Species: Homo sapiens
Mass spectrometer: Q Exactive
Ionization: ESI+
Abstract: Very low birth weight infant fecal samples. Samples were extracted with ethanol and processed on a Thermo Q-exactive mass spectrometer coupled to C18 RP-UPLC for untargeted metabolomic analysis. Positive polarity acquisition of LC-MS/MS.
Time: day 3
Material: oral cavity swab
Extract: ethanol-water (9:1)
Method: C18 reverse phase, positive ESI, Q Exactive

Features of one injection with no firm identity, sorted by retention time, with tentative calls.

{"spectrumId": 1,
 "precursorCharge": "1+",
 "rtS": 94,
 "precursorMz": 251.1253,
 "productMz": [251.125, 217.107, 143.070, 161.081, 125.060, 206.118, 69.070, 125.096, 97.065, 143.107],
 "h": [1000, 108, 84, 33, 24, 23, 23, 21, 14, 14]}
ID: Best ion formula, uncertain: C12H20NaO4+. (p = 0.59).
Peak formulas, by exact mass: 69.070 = C5H9+ | 97.065 = C6H9O+ | 125.060 = C7H9O2+ | 143.070 = C7H11O3+ | 143.107 = C8H15O2+ | 161.081 = C7H13O4+ loss of C5H7Na | 251.125 = C12H20NaO4+ precursor

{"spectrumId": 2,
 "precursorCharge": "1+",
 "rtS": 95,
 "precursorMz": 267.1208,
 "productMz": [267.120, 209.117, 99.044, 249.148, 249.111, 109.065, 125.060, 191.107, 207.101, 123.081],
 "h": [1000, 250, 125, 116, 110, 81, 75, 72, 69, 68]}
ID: Best ion formula, uncertain: C12H20NaO5+. This scan alone may not settle the call. (p = 0.79).
Peak formulas, by exact mass: 99.044 = C5H7O2+ | 109.065 = C7H9O+ | 125.060 = C7H9O2+ | 191.107 = C12H15O2+ loss of H5NaO3 | 209.117 = C12H17O3+ loss of H3NaO2 | 249.111 = C12H18NaO4+ loss of H2O | 267.120 = C12H20NaO5+ precursor

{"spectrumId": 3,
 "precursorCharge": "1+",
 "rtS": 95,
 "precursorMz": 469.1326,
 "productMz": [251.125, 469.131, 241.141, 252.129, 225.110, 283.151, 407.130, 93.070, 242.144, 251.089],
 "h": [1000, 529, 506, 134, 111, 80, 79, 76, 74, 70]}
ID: Tentatively COc1cc(OC2OC(COC(=O)CC(C)(O)CC(=O)O)C(O)C(O)C2O)ccc1O or a related isomer (C19H26O12, [M+Na]+). (p = 0.51).
Peak formulas, by exact mass: 93.070 = C7H9+ | 225.110 = C10H18NaO4+ | 241.141 = C11H22NaO4+ | 251.089 = C11H16NaO5+ | 251.125 = C12H20NaO4+ | 407.130 = C18H24NaO9+ loss of CH2O3 | 469.131 = C19H26NaO12+ precursor
Chance of each structure for C19H26O12 [M+Na]+: COc1cc(OC2OC(COC(=O)CC(C)(O)CC(=O)O)C(O)C(O)C2O)ccc1O, p=41% | not listed, p=59%

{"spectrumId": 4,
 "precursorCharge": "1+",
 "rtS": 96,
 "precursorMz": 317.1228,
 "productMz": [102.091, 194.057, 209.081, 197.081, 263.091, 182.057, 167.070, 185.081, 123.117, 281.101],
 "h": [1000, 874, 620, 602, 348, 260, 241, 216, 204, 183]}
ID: C14H21O8+; most likely C14H20O8 as [M+H]+. No structure assigned. (p = 0.95).
Peak formulas, by exact mass: 123.117 = C9H15+ | 167.070 = C9H11O3+ | 185.081 = C9H13O4+ | 197.081 = C10H13O4+ | 209.081 = C11H13O4+ | 263.091 = C14H15O5+ loss of 3 H2O | 281.101 = C14H17O6+ loss of 2 H2O

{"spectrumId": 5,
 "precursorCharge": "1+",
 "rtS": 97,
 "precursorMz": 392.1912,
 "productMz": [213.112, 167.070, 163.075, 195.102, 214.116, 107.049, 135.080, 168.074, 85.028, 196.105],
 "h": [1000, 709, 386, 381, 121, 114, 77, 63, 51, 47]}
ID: Tentatively Dihydrosyringin, COc1cc(CCCO)cc(OC)c1OC1OC(CO)C(O)C(O)C1O or a related isomer (C17H26O9, [M+NH4]+). Likely class: Organooxygen compounds. (p = 0.62).
Peak formulas, by exact mass: 85.028 = C4H5O2+ | 107.049 = C7H7O+ | 163.075 = C10H11O2+ | 167.070 = C9H11O3+ | 195.102 = C11H15O3+ | 213.112 = C11H17O4+
Chance of each structure for C17H26O9 [M+NH4]+: Dihydrosyringin, COc1cc(CCCO)cc(OC)c1OC1OC(CO)C(O)C(O)C1O, p=62% | not listed, p=38%

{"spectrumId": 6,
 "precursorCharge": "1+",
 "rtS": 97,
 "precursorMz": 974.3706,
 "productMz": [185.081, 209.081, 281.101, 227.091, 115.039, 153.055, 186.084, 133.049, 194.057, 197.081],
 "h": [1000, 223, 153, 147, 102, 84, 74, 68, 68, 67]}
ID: Best ion formula, uncertain: C40H64NO26+. (p = 0.67).
Peak formulas, by exact mass: 115.039 = C5H7O3+ | 133.049 = C5H9O4+ | 153.055 = C8H9O3+ | 185.081 = C9H13O4+ | 197.081 = C10H13O4+ | 209.081 = C11H13O4+ | 227.091 = C11H15O5+ | 281.101 = C14H17O6+

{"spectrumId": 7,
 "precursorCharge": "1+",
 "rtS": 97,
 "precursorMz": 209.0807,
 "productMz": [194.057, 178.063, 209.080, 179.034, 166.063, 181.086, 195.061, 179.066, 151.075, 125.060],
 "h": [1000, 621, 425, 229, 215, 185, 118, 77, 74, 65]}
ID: Best ion formula, uncertain: C11H13O4+. (p = 0.88).
Peak formulas, by exact mass: 125.060 = C7H9O2+ loss of C4H4O2 | 151.075 = C9H11O2+ loss of C2H2O2 | 179.034 = C9H7O4+ loss of C2H6 | 181.086 = C10H13O3+ loss of CO | 209.080 = C11H13O4+ precursor

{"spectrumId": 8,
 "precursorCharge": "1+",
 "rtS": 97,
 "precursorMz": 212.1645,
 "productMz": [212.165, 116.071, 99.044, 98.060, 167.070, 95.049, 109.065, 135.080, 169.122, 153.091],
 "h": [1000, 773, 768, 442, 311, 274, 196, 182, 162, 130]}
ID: C12H22NO2+; most likely C12H21NO2 as [M+H]+. No structure assigned. (p = 0.70).
Peak formulas, by exact mass: 95.049 = C6H7O+ | 98.060 = C5H8NO+ | 99.044 = C5H7O2+ | 109.065 = C7H9O+ | 116.071 = C5H10NO2+ loss of C7H12 | 169.122 = C10H17O2+ loss of C2H5N | 212.165 = C12H22NO2+ precursor

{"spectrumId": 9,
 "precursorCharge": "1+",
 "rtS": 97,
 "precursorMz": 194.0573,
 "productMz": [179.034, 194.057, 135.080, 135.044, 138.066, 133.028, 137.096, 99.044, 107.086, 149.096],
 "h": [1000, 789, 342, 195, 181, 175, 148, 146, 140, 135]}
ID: Unknown.

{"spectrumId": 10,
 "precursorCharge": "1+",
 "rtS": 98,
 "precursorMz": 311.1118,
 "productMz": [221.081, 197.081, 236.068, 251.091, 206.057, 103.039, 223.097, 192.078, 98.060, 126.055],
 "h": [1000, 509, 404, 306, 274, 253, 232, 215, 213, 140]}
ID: Best ion formula, uncertain: C15H19O7+. (p = 0.74).
Peak formulas, by exact mass: 103.039 = C4H7O3+ | 197.081 = C10H13O4+ | 221.081 = C12H13O4+ loss of C3H6O3 | 223.097 = C12H15O4+ loss of C3H4O3 | 251.091 = C13H15O5+ loss of C2H4O2

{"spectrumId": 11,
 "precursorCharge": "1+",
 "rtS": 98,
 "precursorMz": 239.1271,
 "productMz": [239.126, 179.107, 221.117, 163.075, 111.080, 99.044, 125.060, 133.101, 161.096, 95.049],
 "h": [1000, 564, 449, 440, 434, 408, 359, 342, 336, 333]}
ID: Ion formula C13H19O4+; adduct and structure open. This scan alone may not settle the call. (p = 0.96).
Peak formulas, by exact mass: 95.049 = C6H7O+ | 99.044 = C5H7O2+ | 111.080 = C7H11O+ | 125.060 = C7H9O2+ | 161.096 = C11H13O+ loss of C2H6O3 | 163.075 = C10H11O2+ loss of C3H8O2 | 179.107 = C11H15O2+ loss of C2H4O2 | 221.117 = C13H17O3+ loss of H2O | 239.126 = C13H19O4+ precursor

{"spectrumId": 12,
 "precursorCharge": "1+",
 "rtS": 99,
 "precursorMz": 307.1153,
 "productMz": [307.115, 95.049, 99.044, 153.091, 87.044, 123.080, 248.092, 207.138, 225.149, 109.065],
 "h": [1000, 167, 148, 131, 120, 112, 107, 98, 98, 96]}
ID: C14H20NaO6+; most likely C14H20O6 as [M+Na]+. No structure assigned. (p = 0.79).
Peak formulas, by exact mass: 87.044 = C4H7O2+ | 95.049 = C6H7O+ | 99.044 = C5H7O2+ | 109.065 = C7H9O+ | 307.115 = C14H20NaO6+ precursor

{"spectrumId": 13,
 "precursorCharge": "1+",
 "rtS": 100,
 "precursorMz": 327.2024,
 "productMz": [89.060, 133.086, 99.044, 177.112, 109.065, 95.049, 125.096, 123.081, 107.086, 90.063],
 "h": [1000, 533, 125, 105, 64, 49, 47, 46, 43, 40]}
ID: [M+H]+ of C14H30O8, probably heptaethylene glycol, OCCOCCOCCOCCOCCOCCOCCO. This scan alone may not settle the call. (p = 0.86).
Peak formulas, by exact mass: 89.060 = C4H9O2+ | 95.049 = C6H7O+ | 99.044 = C5H7O2+ | 107.086 = C8H11+ | 109.065 = C7H9O+ | 177.112 = C8H17O4+
Chance of each structure for C14H30O8 [M+H]+: heptaethylene glycol, OCCOCCOCCOCCOCCOCCOCCO, p=86% | not listed, p=14%

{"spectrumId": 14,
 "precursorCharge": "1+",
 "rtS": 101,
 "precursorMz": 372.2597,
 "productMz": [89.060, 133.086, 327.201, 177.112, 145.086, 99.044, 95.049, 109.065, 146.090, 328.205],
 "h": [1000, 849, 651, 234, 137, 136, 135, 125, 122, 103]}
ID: C16H38NO8+; most likely C16H34O8 as [M+NH4]+. No structure assigned. This scan alone may not settle the call. (p = 0.80).
Peak formulas, by exact mass: 89.060 = C4H9O2+ | 95.049 = C6H7O+ | 99.044 = C5H7O2+ | 109.065 = C7H9O+ | 145.086 = C7H13O3+ | 177.112 = C8H17O4+ | 327.201 = C14H31O8+ loss of C2H7N

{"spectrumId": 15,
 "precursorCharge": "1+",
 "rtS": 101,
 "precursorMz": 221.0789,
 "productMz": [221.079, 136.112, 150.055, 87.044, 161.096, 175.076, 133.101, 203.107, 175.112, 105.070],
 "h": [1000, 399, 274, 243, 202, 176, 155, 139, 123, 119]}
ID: C10H14NaO4+; most likely C10H14O4 as [M+Na]+. No structure assigned. This scan alone may not settle the call. (p = 0.73).
Peak formulas, by exact mass: 87.044 = C4H7O2+ | 105.070 = C8H9+ | 221.079 = C10H14NaO4+ precursor

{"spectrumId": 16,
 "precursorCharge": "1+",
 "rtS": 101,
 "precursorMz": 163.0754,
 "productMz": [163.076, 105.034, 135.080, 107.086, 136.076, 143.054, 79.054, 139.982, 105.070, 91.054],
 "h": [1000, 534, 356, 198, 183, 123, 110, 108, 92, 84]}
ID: C10H11O2+; most likely C10H10O2 as [M+H]+. No structure assigned. (p = 0.82).
Peak formulas, by exact mass: 79.054 = C6H7+ loss of C4H4O2 | 91.054 = C7H7+ loss of C3H4O2 | 105.034 = C7H5O+ loss of C3H6O | 105.070 = C8H9+ loss of C2H2O2 | 107.086 = C8H11+ loss of C2O2 | 163.076 = C10H11O2+ precursor
Chance of each structure for C10H10O2 [M+H]+: 3,6-Dimethyl-2(3H)-benzofuranone, Cc1ccc2c(c1)OC(=O)C2C, p=10% | 3a-methylcyclohepta[b]furan-3-one, CC12C=CC=CC=C1OCC2=O, p=4% | 3,4-dimethyl-4H-1-benzofuran-2-one, CC1=C2C(=CC=CC2C)OC1=O, p=3% | not listed, p=83%

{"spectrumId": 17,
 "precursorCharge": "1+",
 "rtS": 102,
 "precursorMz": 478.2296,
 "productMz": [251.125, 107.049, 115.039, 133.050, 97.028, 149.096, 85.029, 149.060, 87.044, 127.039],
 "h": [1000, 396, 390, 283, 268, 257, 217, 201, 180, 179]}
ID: Ion formula C21H36NO11+; adduct and structure open. Likely class: Fatty Acyls. (p = 0.96).
Peak formulas, by exact mass: 85.029 = C4H5O2+ | 87.044 = C4H7O2+ | 97.028 = C5H5O2+ | 107.049 = C7H7O+ | 115.039 = C5H7O3+ | 127.039 = C6H7O3+ | 133.050 = C5H9O4+ | 149.060 = C9H9O2+

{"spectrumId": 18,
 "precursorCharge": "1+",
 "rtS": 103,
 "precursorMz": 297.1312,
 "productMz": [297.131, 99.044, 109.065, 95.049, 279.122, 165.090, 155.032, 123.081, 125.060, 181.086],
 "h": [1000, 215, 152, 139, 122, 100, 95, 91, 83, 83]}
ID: C13H22NaO6+; most likely C13H22O6 as [M+Na]+. No structure assigned. This scan alone may not settle the call. (p = 0.76).
Peak formulas, by exact mass: 95.049 = C6H7O+ | 99.044 = C5H7O2+ | 109.065 = C7H9O+ | 125.060 = C7H9O2+ | 155.032 = C5H8NaO4+ | 165.090 = C10H13O2+ | 181.086 = C10H13O3+ | 279.122 = C13H20NaO5+ loss of H2O | 297.131 = C13H22NaO6+ precursor

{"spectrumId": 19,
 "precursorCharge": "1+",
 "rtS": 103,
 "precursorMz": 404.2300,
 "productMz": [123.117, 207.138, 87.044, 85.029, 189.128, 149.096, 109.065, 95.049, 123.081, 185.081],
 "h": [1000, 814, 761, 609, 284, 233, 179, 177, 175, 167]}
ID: Tentatively CC(=O)C=C(O)C1=C(C)CC(OC2OC(CO)C(O)C(O)C2O)CC1(C)C or a related isomer (C19H30O8, [M+NH4]+). Likely class: Prenol lipids. (p = 0.50).
Peak formulas, by exact mass: 85.029 = C4H5O2+ | 87.044 = C4H7O2+ | 95.049 = C6H7O+ | 109.065 = C7H9O+ | 123.117 = C9H15+ | 185.081 = C9H13O4+ | 189.128 = C13H17O+ | 207.138 = C13H19O2+
Chance of each structure for C19H30O8 [M+NH4]+: CC(=O)C=C(O)C1=C(C)CC(OC2OC(CO)C(O)C(O)C2O)CC1(C)C, p=30% | CC(=O)C=CC12OC1(C)CC(OC1OC(CO)C(O)C(O)C1O)CC2(C)C, p=5% | Citroside A, CC(=O)C=C=C1C(C)(C)CC(O)CC1(C)OC1OC(CO)C(O)C(O)C1O, p=4% | not listed, p=61%

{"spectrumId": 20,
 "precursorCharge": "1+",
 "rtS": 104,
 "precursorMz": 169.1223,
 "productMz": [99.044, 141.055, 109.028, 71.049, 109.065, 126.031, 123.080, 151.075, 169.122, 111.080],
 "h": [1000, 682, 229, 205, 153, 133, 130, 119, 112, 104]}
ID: C10H17O2+; most likely C10H16O2 as [M+H]+. No structure assigned. (p = 0.84).
Peak formulas, by exact mass: 71.049 = C4H7O+ loss of C6H10O | 99.044 = C5H7O2+ loss of C5H10 | 109.065 = C7H9O+ loss of C3H8O | 111.080 = C7H11O+ loss of C3H6O | 169.122 = C10H17O2+ precursor

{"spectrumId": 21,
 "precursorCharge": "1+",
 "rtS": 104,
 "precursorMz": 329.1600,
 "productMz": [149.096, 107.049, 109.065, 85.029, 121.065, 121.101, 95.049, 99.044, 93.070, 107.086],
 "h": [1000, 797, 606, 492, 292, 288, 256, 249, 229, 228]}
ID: C16H25O7+; most likely C16H24O7 as [M+H]+. No structure assigned. (p = 0.78).
Peak formulas, by exact mass: 85.029 = C4H5O2+ | 93.070 = C7H9+ | 95.049 = C6H7O+ | 99.044 = C5H7O2+ | 107.049 = C7H7O+ | 107.086 = C8H11+ | 109.065 = C7H9O+ | 121.065 = C8H9O+

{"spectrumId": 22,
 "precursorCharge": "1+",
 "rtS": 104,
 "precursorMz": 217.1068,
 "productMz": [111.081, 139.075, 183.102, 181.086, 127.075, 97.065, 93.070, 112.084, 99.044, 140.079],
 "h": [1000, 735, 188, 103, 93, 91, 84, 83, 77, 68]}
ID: C10H17O5+; most likely C10H16O5 as [M+H]+. No structure assigned. This scan alone may not settle the call. (p = 0.76).
Peak formulas, by exact mass: 93.070 = C7H9+ | 97.065 = C6H9O+ | 99.044 = C5H7O2+ | 111.081 = C7H11O+ | 127.075 = C7H11O2+ loss of C3H6O3 | 139.075 = C8H11O2+ loss of C2H6O3 | 181.086 = C10H13O3+ loss of 2 H2O

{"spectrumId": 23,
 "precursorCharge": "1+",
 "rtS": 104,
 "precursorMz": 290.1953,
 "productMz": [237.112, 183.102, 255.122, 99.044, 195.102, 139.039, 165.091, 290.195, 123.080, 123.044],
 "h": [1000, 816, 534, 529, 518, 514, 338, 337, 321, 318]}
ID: Best ion formula, uncertain: C14H28NO5+. This scan alone may not settle the call. (p = 0.75).
Peak formulas, by exact mass: 99.044 = C5H7O2+ | 123.044 = C7H7O2+ | 139.039 = C7H7O3+ | 195.102 = C11H15O3+ loss of C3H13NO2 | 290.195 = C14H28NO5+ precursor

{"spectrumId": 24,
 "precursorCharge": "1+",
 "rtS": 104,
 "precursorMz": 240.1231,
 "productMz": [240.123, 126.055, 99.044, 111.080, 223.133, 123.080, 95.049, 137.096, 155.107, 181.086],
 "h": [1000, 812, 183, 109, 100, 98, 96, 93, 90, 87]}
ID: C12H18NO4+; most likely C12H17NO4 as [M+H]+. No structure assigned. (p = 0.80).
Peak formulas, by exact mass: 95.049 = C6H7O+ | 99.044 = C5H7O2+ | 111.080 = C7H11O+ | 126.055 = C6H8NO2+ | 155.107 = C9H15O2+ loss of C3H3NO2 | 181.086 = C10H13O3+ loss of C2H5NO | 240.123 = C12H18NO4+ precursor

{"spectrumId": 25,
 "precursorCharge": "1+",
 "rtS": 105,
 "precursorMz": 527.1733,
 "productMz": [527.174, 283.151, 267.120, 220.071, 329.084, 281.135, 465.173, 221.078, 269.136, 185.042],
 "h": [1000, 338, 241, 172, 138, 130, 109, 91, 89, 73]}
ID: Best ion formula, uncertain: C22H32NaO13+. (p = 0.67).
Peak formulas, by exact mass: 185.042 = C6H10NaO5+ | 221.078 = C10H14NaO4+ | 267.120 = C12H20NaO5+ | 269.136 = C12H22NaO5+ | 281.135 = C13H22NaO5+ | 283.151 = C13H24NaO5+ | 329.084 = C12H18NaO9+ | 465.173 = C21H30NaO10+ loss of CH2O3 | 527.174 = C22H32NaO13+ precursor

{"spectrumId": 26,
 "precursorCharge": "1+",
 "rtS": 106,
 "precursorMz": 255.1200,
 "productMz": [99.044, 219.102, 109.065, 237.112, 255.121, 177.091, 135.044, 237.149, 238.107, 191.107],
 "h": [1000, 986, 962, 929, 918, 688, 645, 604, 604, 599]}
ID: C13H19O5+; most likely C13H18O5 as [M+H]+. No structure assigned. (p = 0.82).
Peak formulas, by exact mass: 99.044 = C5H7O2+ | 109.065 = C7H9O+ | 135.044 = C8H7O2+ | 177.091 = C11H13O2+ loss of C2H6O3 | 191.107 = C12H15O2+ loss of CH2O2 + H2O | 219.102 = C13H15O3+ loss of 2 H2O | 237.112 = C13H17O4+ loss of H2O | 255.121 = C13H19O5+ precursor

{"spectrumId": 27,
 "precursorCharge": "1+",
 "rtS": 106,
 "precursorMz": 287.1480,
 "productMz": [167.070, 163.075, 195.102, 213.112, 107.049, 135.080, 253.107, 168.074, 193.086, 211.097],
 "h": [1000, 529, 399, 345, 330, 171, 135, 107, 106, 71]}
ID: C14H23O6+; most likely C14H22O6 as [M+H]+. No structure assigned. (p = 0.86).
Peak formulas, by exact mass: 107.049 = C7H7O+ | 167.070 = C9H11O3+ | 193.086 = C11H13O3+ loss of C3H10O3 | 195.102 = C11H15O3+ loss of C3H8O3 | 211.097 = C11H15O4+ loss of C3H8O2 | 213.112 = C11H17O4+ loss of C3H6O2 | 253.107 = C13H17O5+ loss of CH6O
Chance of each structure for C14H22O6 [M+H]+: COc1cc(CCCO)cc(OC)c1OC(CO)CO, p=14% | not listed, p=86%

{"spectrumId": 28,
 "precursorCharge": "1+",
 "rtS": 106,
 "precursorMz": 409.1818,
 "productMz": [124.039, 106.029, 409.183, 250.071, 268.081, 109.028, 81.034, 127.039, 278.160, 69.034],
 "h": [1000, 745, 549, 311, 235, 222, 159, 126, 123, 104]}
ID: Ion formula C16H34KO9+; adduct and structure open. Another ion of the same compound would help confirm this. Much of the strong signal is not assigned to this ion.

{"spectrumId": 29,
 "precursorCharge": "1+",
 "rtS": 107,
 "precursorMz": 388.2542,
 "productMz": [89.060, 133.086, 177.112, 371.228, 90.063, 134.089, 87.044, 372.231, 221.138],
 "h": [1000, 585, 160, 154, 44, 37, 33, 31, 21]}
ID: [M+NH4]+ of C16H34O9, probably Octaethylene glycol, OCCOCCOCCOCCOCCOCCOCCOCCO. Likely class: Organooxygen compounds. (p = 0.90).
Peak formulas, by exact mass: 89.060 = C4H9O2+ | 177.112 = C8H17O4+ | 371.228 = C16H35O9+ loss of NH3
Chance of each structure for C16H34O9 [M+NH4]+: Octaethylene glycol, OCCOCCOCCOCCOCCOCCOCCOCCO, p=90% | not listed, p=10%

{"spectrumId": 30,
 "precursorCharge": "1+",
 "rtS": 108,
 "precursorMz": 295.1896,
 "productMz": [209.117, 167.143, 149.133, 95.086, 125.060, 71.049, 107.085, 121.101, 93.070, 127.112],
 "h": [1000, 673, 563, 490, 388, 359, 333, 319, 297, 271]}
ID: C17H27O4+; most likely C17H26O4 as [M+H]+. No structure assigned. (p = 0.74).
Peak formulas, by exact mass: 71.049 = C4H7O+ | 93.070 = C7H9+ | 95.086 = C7H11+ | 107.085 = C8H11+ | 125.060 = C7H9O2+ | 127.112 = C8H15O+ | 149.133 = C11H17+ | 167.143 = C11H19O+ | 209.117 = C12H17O3+ loss of C5H10O

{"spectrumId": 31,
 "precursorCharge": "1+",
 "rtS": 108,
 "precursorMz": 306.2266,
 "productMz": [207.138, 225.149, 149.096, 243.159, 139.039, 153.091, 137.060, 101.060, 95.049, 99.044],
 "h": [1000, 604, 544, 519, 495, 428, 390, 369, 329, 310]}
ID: C15H32NO5+; most likely C15H28O5 as [M+NH4]+. No structure assigned. This scan alone may not settle the call. (p = 0.73).
Peak formulas, by exact mass: 95.049 = C6H7O+ | 99.044 = C5H7O2+ | 101.060 = C5H9O2+ | 137.060 = C8H9O2+ | 139.039 = C7H7O3+ | 207.138 = C13H19O2+ loss of C2H13NO3 | 225.149 = C13H21O3+ loss of C2H11NO2 | 243.159 = C13H23O4+ loss of C2H9NO

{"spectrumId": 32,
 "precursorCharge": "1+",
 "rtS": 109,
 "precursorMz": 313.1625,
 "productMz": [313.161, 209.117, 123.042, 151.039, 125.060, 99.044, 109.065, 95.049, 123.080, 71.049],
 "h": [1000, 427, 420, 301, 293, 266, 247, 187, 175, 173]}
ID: C14H26NaO6+; most likely C14H26O6 as [M+Na]+. No structure assigned. This scan alone may not settle the call. (p = 0.80).
Peak formulas, by exact mass: 71.049 = C4H7O+ | 95.049 = C6H7O+ | 99.044 = C5H7O2+ | 109.065 = C7H9O+ | 123.042 = C5H8NaO2+ | 125.060 = C7H9O2+ | 151.039 = C8H7O3+ | 209.117 = C12H17O3+ | 313.161 = C14H26NaO6+ precursor

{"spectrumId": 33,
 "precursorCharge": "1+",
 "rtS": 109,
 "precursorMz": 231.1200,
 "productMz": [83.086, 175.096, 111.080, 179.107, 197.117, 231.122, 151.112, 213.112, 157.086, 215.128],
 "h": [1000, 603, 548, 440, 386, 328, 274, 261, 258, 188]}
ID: C11H19O5+; most likely C11H18O5 as [M+H]+. No structure assigned. (p = 0.79).
Peak formulas, by exact mass: 83.086 = C6H11+ | 111.080 = C7H11O+ | 151.112 = C10H15O+ loss of CH4O4 | 157.086 = C8H13O3+ loss of C3H6O2 | 175.096 = C8H15O4+ loss of C3H4O | 213.112 = C11H17O4+ loss of H2O | 231.122 = C11H19O5+ precursor
Chance of each structure for C11H18O5 [M+H]+: 8-(oxiran-2-ylmethoxy)-8-oxooctanoic acid, O=C(O)CCCCCCC(=O)OCC1CO1, p=12% | not listed, p=88%

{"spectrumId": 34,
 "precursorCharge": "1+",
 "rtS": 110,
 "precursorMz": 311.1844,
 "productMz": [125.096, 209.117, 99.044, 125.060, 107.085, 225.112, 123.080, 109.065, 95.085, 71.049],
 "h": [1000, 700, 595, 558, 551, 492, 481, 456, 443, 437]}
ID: Best ion formula, uncertain: C15H28NaO5+. Another ion of the same compound would help confirm this. (p = 0.68).
Peak formulas, by exact mass: 71.049 = C4H7O+ | 95.085 = C7H11+ | 99.044 = C5H7O2+ | 107.085 = C8H11+ | 109.065 = C7H9O+ | 125.060 = C7H9O2+ | 209.117 = C12H17O3+
